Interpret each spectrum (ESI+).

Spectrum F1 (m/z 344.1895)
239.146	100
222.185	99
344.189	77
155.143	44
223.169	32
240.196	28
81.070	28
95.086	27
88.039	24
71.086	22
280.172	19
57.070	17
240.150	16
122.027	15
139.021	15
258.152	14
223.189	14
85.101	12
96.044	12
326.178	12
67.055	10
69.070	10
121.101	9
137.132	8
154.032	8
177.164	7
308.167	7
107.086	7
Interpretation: Likely formula C17H29NO4S ([M+H]+, ion C17H30NO4S+). Class: Carboxylic acids and derivatives. Estimated probability 0.78. Eluted at 4.2 min.
Peak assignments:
- 344.189 precursor
- 326.178 C17H28NO3S+
- 308.167 C17H26NO2S+
- 280.172 C16H26NOS+
- 258.152 C13H24NO2S+
- 240.196 C14H26NO2+
- 239.146 C14H23OS+
- 223.169 C14H23O2+
- 222.185 C14H24NO+
- 177.164 C13H21+
- 155.143 C10H19O+
- 154.032 C7H8NOS+
- 139.021 C7H7OS+
- 137.132 C10H17+
- 122.027 C3H8NO2S+
- 107.086 C8H11+
- 96.044 C5H6NO+
- 95.086 C7H11+
- 88.039 C3H6NO2+
- 85.101 C6H13+
- 81.070 C6H9+
- 71.086 C5H11+
- 69.070 C5H9+
- 67.055 C5H7+
- 57.070 C4H9+

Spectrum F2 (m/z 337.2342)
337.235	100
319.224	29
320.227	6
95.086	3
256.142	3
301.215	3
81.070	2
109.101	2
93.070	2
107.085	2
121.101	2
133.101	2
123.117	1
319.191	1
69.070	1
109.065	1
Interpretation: Likely formula C18H34O4 ([M+Na]+, ion C18H34NaO4+). Estimated probability 0.72. Eluted at 4.2 min.
Peak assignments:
- 337.235 precursor
- 319.224 C18H32NaO3+
- 123.117 C9H15+
- 109.101 C8H13+
- 109.065 C7H9O+
- 107.085 C8H11+
- 95.086 C7H11+
- 93.070 C7H9+
- 81.070 C6H9+
- 69.070 C5H9+

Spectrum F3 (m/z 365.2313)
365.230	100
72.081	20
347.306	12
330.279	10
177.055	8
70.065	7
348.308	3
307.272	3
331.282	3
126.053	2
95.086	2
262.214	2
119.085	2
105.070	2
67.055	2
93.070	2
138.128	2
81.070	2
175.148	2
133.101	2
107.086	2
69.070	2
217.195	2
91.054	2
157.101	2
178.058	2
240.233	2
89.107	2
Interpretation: By mass alone: 157.101 C12H13+, 138.128 C9H16N+, 119.085 C9H11+, 107.086 C8H11+, 105.070 C8H9+, 95.086 C7H11+, 93.070 C7H9+, 91.054 C7H7+, 89.107 C4H13N2+, 81.070 C6H9+, 72.081 C4H10N+, 70.065 C4H8N+, 69.070 C5H9+, 67.055 C5H7+. Eluted at 4.3 min.

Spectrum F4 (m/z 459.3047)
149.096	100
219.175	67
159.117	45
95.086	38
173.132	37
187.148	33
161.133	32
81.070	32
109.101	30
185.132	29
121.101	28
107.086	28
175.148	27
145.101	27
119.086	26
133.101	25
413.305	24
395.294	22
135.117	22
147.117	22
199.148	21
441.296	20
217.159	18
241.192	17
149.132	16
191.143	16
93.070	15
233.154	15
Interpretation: Neutral losses: H2O to 441.296. By mass alone: 173.132 C13H17+, 161.133 C12H17+, 159.117 C12H15+, 149.132 C11H17+, 147.117 C11H15+, 145.101 C11H13+, 135.117 C10H15+, 119.086 C9H11+, 109.101 C8H13+, 107.086 C8H11+, 95.086 C7H11+, 93.070 C7H9+, 81.070 C6H9+. Formula candidates: C23H43N2O7+, score 0.30; C28H44O3P+, score 0.12. Eluted at 4.2 min.

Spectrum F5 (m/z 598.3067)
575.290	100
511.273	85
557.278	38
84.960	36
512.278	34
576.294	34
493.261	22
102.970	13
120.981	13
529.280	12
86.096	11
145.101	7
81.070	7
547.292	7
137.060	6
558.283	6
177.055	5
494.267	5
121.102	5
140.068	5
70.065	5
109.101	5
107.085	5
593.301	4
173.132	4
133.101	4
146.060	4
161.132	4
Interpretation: By mass alone: 145.101 C11H13+, 86.096 C5H12N+, 81.070 C6H9+. Eluted at 4.2 min.

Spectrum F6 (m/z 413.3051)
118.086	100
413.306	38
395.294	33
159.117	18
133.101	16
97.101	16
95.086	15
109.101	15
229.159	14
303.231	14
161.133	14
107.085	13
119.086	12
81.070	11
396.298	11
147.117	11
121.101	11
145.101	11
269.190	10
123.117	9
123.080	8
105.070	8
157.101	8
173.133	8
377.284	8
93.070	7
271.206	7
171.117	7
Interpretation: Composition C27H41O3+; not identified further. Class: Steroids and steroid derivatives. Estimated probability 0.92. Eluted at 4.3 min.
Possible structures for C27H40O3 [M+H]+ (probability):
- 10% Calcipotriol, C=C1C(=CC=C2CCCC3(C)C2CCC3C(C)C=CC(O)C2CC2)CC(O)CC1O
- 90% something else
Peak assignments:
- 413.306 precursor
- 395.294 C27H39O2+
- 377.284 C27H37O+
- 303.231 C20H31O2+
- 271.206 C19H27O+
- 269.190 C19H25O+
- 229.159 C16H21O+
- 173.133 C13H17+
- 171.117 C13H15+
- 161.133 C12H17+
- 159.117 C12H15+
- 157.101 C12H13+
- 147.117 C11H15+
- 145.101 C11H13+
- 123.117 C9H15+
- 123.080 C8H11O+
- 119.086 C9H11+
- 109.101 C8H13+
- 107.085 C8H11+
- 105.070 C8H9+
- 97.101 C7H13+
- 95.086 C7H11+
- 93.070 C7H9+
- 81.070 C6H9+

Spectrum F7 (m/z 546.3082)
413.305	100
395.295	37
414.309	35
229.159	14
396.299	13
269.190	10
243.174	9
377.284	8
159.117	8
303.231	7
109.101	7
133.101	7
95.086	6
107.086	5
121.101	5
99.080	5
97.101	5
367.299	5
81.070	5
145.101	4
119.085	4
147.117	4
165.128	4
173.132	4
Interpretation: Best ion formula, uncertain: C27H48NO8S+. Eluted at 4.3 min.

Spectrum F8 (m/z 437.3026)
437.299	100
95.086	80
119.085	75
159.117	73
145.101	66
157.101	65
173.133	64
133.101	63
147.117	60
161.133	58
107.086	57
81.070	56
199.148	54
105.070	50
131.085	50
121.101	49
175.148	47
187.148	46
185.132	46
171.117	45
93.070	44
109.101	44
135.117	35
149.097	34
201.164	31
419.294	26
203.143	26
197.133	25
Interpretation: Neutral losses: H2O to 419.294. By mass alone: 173.133 C13H17+, 171.117 C13H15+, 161.133 C12H17+, 159.117 C12H15+, 157.101 C12H13+, 149.097 C10H13O+, 147.117 C11H15+, 145.101 C11H13+, 135.117 C10H15+, 131.085 C10H11+, 119.085 C9H11+, 109.101 C8H13+, 107.086 C8H11+, 105.070 C8H9+, 95.086 C7H11+, 93.070 C7H9+, 81.070 C6H9+. Formula candidates: C24H41N2O5+, score 0.17. Eluted at 4.2 min.

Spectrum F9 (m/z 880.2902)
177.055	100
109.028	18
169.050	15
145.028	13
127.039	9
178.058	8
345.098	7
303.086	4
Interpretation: Tentatively COc1cc(C=CC(=O)OCC2OC(COC(C)=O)(OC3OC(COC(C)=O)C(O)C(OC(C)=O)C3OC(C)=O)C(OC(=O)C=Cc3ccc(O)c(OC)c3)C2O)ccc1O or a related isomer (C40H46O21, [M+NH4]+). Class: Carboxylic acids and derivatives. Estimated probability 0.53. Eluted at 4.2 min.
Possible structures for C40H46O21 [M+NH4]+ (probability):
- 30% COc1cc(C=CC(=O)OCC2OC(COC(C)=O)(OC3OC(COC(C)=O)C(OC(C)=O)C(O)C3OC(C)=O)C(OC(=O)C=Cc3ccc(O)c(OC)c3)C2O)ccc1O
- 19% COc1cc(C=CC(=O)OCC2OC(COC(C)=O)(OC3OC(COC(C)=O)C(O)C(OC(C)=O)C3OC(C)=O)C(OC(=O)C=Cc3ccc(O)c(OC)c3)C2O)ccc1O
- 9% COc1cc(C=CC(=O)OCC2OC(COC(C)=O)(OC3OC(COC(C)=O)C(OC(C)=O)C(OC(C)=O)C3O)C(OC(=O)C=Cc3ccc(O)c(OC)c3)C2O)ccc1O
- 42% something else
Peak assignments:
- 345.098 C18H17O7+
- 303.086 C16H15O6+
- 177.055 C10H9O3+
- 169.050 C8H9O4+
- 145.028 C9H5O2+
- 127.039 C6H7O3+
- 109.028 C6H5O2+

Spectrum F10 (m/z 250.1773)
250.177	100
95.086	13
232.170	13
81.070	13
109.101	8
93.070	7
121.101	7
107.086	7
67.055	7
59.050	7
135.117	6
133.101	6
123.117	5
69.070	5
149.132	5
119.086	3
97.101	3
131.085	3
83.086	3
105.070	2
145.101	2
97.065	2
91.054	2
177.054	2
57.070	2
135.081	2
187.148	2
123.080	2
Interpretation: Likely formula C13H25NO2 ([M+Na]+, ion C13H25NNaO2+). This ion alone may not settle the call. Estimated probability 0.78. Eluted at 4.2 min.
Peak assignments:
- 250.177 precursor
- 149.132 C11H17+
- 145.101 C11H13+
- 135.117 C10H15+
- 135.081 C9H11O+
- 131.085 C10H11+
- 123.117 C9H15+
- 123.080 C8H11O+
- 119.086 C9H11+
- 109.101 C8H13+
- 107.086 C8H11+
- 105.070 C8H9+
- 97.101 C7H13+
- 97.065 C6H9O+
- 95.086 C7H11+
- 93.070 C7H9+
- 91.054 C7H7+
- 83.086 C6H11+
- 81.070 C6H9+
- 69.070 C5H9+
- 67.055 C5H7+
- 59.050 C3H7O+
- 57.070 C4H9+

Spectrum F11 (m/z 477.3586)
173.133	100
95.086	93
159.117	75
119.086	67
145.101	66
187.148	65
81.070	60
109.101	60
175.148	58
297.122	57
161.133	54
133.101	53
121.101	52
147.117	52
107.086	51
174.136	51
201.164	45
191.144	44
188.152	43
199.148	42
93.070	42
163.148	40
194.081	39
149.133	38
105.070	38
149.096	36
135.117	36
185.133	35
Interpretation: Best ion formula, uncertain: C29H49O5+. This scan alone may not settle the call. Estimated probability 0.80. Eluted at 4.3 min.
Peak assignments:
- 201.164 C15H21+
- 199.148 C15H19+
- 191.144 C13H19O+
- 187.148 C14H19+
- 185.133 C14H17+
- 175.148 C13H19+
- 173.133 C13H17+
- 163.148 C12H19+
- 161.133 C12H17+
- 159.117 C12H15+
- 149.133 C11H17+
- 149.096 C10H13O+
- 147.117 C11H15+
- 145.101 C11H13+
- 135.117 C10H15+
- 119.086 C9H11+
- 109.101 C8H13+
- 107.086 C8H11+
- 105.070 C8H9+
- 95.086 C7H11+
- 93.070 C7H9+
- 81.070 C6H9+

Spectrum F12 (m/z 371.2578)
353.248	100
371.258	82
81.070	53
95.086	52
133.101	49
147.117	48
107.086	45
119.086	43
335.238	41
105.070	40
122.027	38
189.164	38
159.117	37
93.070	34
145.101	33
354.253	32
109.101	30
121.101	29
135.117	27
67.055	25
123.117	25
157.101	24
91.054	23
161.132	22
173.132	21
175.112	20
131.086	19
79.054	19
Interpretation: Neutral losses: H2O to 353.248, 2 H2O to 335.238. By mass alone: 173.132 C13H17+, 161.132 C12H17+, 159.117 C12H15+, 157.101 C12H13+, 147.117 C11H15+, 145.101 C11H13+, 135.117 C10H15+, 131.086 C10H11+, 123.117 C9H15+, 119.086 C9H11+, 109.101 C8H13+, 107.086 C8H11+, 105.070 C8H9+, 95.086 C7H11+, 93.070 C7H9+, 91.054 C7H7+, 81.070 C6H9+, 79.054 C6H7+, 67.055 C5H7+. Eluted at 4.3 min.

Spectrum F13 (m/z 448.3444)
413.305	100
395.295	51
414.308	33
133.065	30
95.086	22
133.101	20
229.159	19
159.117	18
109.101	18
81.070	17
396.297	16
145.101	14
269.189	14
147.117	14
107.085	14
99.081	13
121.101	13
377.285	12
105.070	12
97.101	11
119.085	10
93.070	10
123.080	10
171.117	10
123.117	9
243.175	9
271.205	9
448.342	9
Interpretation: Best ion formula, uncertain: C27H46NO4+. This scan alone may not settle the call. Estimated probability 0.69. Eluted at 4.3 min.
Peak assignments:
- 448.342 precursor
- 413.305 C27H41O3+
- 395.295 C27H39O2+
- 377.285 C27H37O+
- 271.205 C19H27O+
- 243.175 C17H23O+
- 229.159 C16H21O+
- 171.117 C13H15+
- 159.117 C12H15+
- 147.117 C11H15+
- 145.101 C11H13+
- 133.065 C9H9O+
- 123.117 C9H15+
- 123.080 C8H11O+
- 119.085 C9H11+
- 109.101 C8H13+
- 107.085 C8H11+
- 105.070 C8H9+
- 99.081 C6H11O+
- 97.101 C7H13+
- 95.086 C7H11+
- 93.070 C7H9+
- 81.070 C6H9+

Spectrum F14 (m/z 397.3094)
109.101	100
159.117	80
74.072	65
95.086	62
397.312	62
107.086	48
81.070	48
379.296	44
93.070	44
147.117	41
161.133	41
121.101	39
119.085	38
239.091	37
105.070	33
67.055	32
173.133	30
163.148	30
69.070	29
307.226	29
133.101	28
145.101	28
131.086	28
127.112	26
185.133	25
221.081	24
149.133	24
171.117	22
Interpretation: By mass alone: 173.133 C13H17+, 171.117 C13H15+, 163.148 C12H19+, 161.133 C12H17+, 159.117 C12H15+, 149.133 C11H17+, 147.117 C11H15+, 145.101 C11H13+, 131.086 C10H11+, 119.085 C9H11+, 109.101 C8H13+, 107.086 C8H11+, 105.070 C8H9+, 95.086 C7H11+, 93.070 C7H9+, 81.070 C6H9+, 74.072 C2H8N3+, 69.070 C5H9+, 67.055 C5H7+. Eluted at 4.2 min.

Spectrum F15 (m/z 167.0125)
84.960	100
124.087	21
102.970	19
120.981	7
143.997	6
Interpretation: Reads as calcium adduct ion (CaC5H7N2O2+). Estimated probability 0.89. Eluted at 4.3 min.

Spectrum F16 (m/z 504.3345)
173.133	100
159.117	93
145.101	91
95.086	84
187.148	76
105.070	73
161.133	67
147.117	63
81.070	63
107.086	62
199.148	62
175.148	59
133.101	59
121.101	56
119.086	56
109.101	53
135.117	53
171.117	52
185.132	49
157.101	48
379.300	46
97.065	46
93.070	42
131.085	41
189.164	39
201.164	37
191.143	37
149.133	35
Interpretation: Best ion formula, uncertain: C29H46NO6+. Estimated probability 0.59. Eluted at 4.2 min.
Peak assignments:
- 379.300 C27H39O+
- 201.164 C15H21+
- 199.148 C15H19+
- 191.143 C13H19O+
- 189.164 C14H21+
- 187.148 C14H19+
- 185.132 C14H17+
- 175.148 C13H19+
- 173.133 C13H17+
- 171.117 C13H15+
- 161.133 C12H17+
- 159.117 C12H15+
- 157.101 C12H13+
- 149.133 C11H17+
- 147.117 C11H15+
- 145.101 C11H13+
- 135.117 C10H15+
- 131.085 C10H11+
- 119.086 C9H11+
- 109.101 C8H13+
- 107.086 C8H11+
- 105.070 C8H9+
- 97.065 C6H9O+
- 95.086 C7H11+
- 93.070 C7H9+
- 81.070 C6H9+

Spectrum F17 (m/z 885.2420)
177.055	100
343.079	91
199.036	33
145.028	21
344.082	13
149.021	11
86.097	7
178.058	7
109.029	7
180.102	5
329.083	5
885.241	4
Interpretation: Tentatively COc1cc(C=CC(=O)OCC2OC(COC(C)=O)(OC3OC(COC(C)=O)C(O)C(OC(C)=O)C3OC(C)=O)C(OC(=O)C=Cc3ccc(O)c(OC)c3)C2O)ccc1O or a related isomer (C40H46O21, [M+Na]+). Class: Carboxylic acids and derivatives. Estimated probability 0.53. Eluted at 4.2 min.
Possible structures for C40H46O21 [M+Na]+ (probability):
- 30% COc1cc(C=CC(=O)OCC2OC(COC(C)=O)(OC3OC(COC(C)=O)C(OC(C)=O)C(O)C3OC(C)=O)C(OC(=O)C=Cc3ccc(O)c(OC)c3)C2O)ccc1O
- 19% COc1cc(C=CC(=O)OCC2OC(COC(C)=O)(OC3OC(COC(C)=O)C(O)C(OC(C)=O)C3OC(C)=O)C(OC(=O)C=Cc3ccc(O)c(OC)c3)C2O)ccc1O
- 12% COc1cc(C=CC(=O)OCC2OC(COC(C)=O)(OC3OC(COC(C)=O)C(OC(C)=O)C(OC(C)=O)C3O)C(OC(=O)C=Cc3ccc(O)c(OC)c3)C2O)ccc1O
- 6% COc1cc(C=CC(=O)OCC2OC(CO)(OC3OC(COC(C)=O)C(OC(C)=O)C(OC(C)=O)C3OC(C)=O)C(OC(=O)C=Cc3ccc(O)c(OC)c3)C2O)ccc1O
- 33% something else
Peak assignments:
- 885.241 precursor
- 343.079 C16H16NaO7+
- 329.083 C12H18NaO9+
- 199.036 C10H8NaO3+
- 177.055 C10H9O3+
- 149.021 C6H6NaO3+
- 145.028 C9H5O2+
- 109.029 C6H5O2+

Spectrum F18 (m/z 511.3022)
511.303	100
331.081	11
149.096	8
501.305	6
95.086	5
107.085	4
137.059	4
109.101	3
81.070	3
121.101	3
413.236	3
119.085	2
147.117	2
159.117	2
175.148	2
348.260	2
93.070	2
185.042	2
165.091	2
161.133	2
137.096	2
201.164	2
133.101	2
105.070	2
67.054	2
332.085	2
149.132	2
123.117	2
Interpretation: Likely formula C29H44O6 ([M+Na]+, ion C29H44NaO6+). Estimated probability 0.84. Eluted at 4.3 min.
Peak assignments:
- 511.303 precursor
- 201.164 C15H21+
- 185.042 C6H10NaO5+
- 175.148 C13H19+
- 165.091 C10H13O2+
- 161.133 C12H17+
- 159.117 C12H15+
- 149.132 C11H17+
- 149.096 C10H13O+
- 147.117 C11H15+
- 137.096 C9H13O+
- 137.059 C8H9O2+
- 123.117 C9H15+
- 119.085 C9H11+
- 109.101 C8H13+
- 107.085 C8H11+
- 105.070 C8H9+
- 95.086 C7H11+
- 93.070 C7H9+
- 81.070 C6H9+
- 67.054 C5H7+

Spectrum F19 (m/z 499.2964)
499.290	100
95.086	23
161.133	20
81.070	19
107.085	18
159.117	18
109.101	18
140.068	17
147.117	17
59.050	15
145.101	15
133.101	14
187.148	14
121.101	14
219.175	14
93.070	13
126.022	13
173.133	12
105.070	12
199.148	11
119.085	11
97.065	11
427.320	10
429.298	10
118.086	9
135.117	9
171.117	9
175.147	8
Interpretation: By mass alone: 173.133 C13H17+, 171.117 C13H15+, 161.133 C12H17+, 159.117 C12H15+, 147.117 C11H15+, 145.101 C11H13+, 135.117 C10H15+, 119.085 C9H11+, 118.086 C5H12NO2+, 109.101 C8H13+, 107.085 C8H11+, 105.070 C8H9+, 95.086 C7H11+, 93.070 C7H9+, 81.070 C6H9+, 59.050 C3H7O+. Eluted at 4.2 min.

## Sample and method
Sample origin: Mus musculus
MS platform: Q Exactive
Study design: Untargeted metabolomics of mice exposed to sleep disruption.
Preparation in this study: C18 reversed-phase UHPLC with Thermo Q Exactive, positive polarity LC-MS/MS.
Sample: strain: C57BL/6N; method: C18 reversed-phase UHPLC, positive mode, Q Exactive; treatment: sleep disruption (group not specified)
Data set: ONR MouseStudy
Tags: Sleep disruption
